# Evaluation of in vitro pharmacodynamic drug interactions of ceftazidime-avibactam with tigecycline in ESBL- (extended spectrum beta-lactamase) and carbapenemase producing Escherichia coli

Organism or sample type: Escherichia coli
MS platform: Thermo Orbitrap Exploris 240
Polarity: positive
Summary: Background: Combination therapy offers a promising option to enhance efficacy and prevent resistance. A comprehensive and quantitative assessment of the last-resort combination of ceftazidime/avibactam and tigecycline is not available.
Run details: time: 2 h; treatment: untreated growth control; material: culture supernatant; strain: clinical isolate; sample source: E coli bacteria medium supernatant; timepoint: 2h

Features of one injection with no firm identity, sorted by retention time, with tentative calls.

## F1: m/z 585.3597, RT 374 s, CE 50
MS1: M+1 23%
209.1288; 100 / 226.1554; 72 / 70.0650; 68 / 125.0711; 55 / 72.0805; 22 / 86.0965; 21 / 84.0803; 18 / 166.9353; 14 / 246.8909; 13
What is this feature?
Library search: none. Tentative formulas, best first: C27H49N6O8+, score 0.49. Low-mass fragments fit 125.0711 C6H9N2O+, 86.0965 C5H12N+, 84.0803 C5H10N+, 72.0805 C4H10N+, 70.0650 C4H8N+. Often a marker: 86.0965 (leucine or isoleucine immonium), 84.0803 (lysine or pipecolate immonium), 70.0650 (proline immonium); isomers are possible.

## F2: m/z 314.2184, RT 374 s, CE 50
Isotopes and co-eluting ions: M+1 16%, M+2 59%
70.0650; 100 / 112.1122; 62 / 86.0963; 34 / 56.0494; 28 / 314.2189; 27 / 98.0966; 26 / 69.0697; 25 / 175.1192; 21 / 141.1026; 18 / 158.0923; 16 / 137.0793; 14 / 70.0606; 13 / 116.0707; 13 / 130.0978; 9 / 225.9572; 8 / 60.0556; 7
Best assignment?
C14H28N5O3+; most likely C14H27N5O3 as [M+H]+. No structure assigned. A better scan would help confirm this. Confidence 0.76.
Annotated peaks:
- 56.0494 C3H6N+
- 69.0697 C5H9+
- 70.0650 C4H8N+
- 86.0963 C5H12N+
- 98.0966 C6H12N+
- 112.1122 C7H14N+
- 116.0707 C5H10NO2+
- 130.0978 C5H12N3O+
- 141.1026 C7H13N2O+
- 158.0923 C6H12N3O2+
- 175.1192 C6H15N4O2+
- 314.2189 C14H28N5O3+ precursor

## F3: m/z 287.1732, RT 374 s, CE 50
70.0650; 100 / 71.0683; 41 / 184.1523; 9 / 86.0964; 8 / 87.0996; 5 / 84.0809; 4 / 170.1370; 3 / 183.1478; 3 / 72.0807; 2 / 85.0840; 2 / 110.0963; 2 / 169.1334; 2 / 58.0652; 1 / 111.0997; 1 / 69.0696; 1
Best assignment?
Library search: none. No confident formula. Low-mass fragments fit 86.0964 C5H12N+, 70.0650 C4H8N+. Often a marker: 70.0650 (proline immonium); isomers are possible. The spectrum may be mixed.

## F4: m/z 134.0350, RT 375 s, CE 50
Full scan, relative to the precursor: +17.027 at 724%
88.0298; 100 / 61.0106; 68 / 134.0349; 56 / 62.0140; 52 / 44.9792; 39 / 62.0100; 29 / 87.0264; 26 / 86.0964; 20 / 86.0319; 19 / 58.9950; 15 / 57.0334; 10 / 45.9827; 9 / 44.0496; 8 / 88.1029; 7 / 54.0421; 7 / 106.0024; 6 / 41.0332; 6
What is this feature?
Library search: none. No confident formula. Mass differences fit CH2O2 to 88.0298, CH4S to 86.0319. Low-mass fragments fit 57.0334 C3H5O+, 44.0496 C2H6N+.

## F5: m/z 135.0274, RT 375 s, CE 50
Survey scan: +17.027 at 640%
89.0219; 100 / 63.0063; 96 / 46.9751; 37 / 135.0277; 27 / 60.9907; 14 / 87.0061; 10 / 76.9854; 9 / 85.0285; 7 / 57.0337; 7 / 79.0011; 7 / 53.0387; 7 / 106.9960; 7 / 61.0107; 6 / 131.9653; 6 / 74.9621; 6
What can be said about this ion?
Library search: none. No confident formula. Mass differences fit CH2O2 to 89.0219. Low-mass fragments fit 85.0285 C4H5O2+, 57.0337 C3H5O+.

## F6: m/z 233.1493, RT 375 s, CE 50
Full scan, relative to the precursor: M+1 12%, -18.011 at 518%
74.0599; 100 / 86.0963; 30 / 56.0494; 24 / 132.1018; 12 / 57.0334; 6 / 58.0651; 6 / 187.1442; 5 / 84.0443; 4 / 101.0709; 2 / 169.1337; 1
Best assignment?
C10H21N2O4+; most likely C10H20N2O4 as [M+H]+. No structure assigned. Confidence 0.99.
Annotated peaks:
- 56.0494 C3H6N+
- 57.0334 C3H5O+
- 58.0651 C3H8N+
- 74.0599 C3H8NO+
- 86.0963 C5H12N+
- 132.1018 C6H14NO2+
- 187.1442 C9H19N2O2+
Structure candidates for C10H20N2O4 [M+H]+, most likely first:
- Threonylleucine, CC(C)CC(NC(=O)C(N)C(C)O)C(=O)O, p=0.30
- Thr-Ile, CCC(C)C(NC(=O)C(N)C(C)O)C(=O)O, p=0.10
- not listed, p=0.60

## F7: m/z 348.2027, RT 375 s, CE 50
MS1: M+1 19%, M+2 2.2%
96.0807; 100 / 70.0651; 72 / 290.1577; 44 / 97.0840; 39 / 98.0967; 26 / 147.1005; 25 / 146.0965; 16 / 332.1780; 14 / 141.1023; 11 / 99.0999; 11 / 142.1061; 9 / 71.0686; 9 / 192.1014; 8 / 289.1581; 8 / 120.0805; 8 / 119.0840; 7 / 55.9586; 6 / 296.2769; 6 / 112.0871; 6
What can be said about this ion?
Composition C17H26N5O3+; not identified further. A better scan would help confirm this. Confidence 0.91.
Annotated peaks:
- 70.0651 C4H8N+
- 96.0807 C6H10N+
- 98.0967 C6H12N+
- 112.0871 C5H10N3+
- 120.0805 C8H10N+
- 141.1023 C7H13N2O+
- 146.0965 C10H12N+
- 192.1014 C11H14NO2+

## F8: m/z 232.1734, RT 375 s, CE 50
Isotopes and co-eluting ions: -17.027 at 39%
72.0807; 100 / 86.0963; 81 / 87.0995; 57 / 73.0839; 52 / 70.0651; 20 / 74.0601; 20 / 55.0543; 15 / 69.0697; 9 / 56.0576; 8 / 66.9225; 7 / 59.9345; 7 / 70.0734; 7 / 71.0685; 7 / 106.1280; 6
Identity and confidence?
[M+H]+ of C11H22N2O3; a weak lead is ValylIsoleucine, CCC(C)C(NC(=O)C(N)C(C)C)C(=O)O or something close to it. What was isolated is the M+1 isotope of that ion. Confidence 0.51.
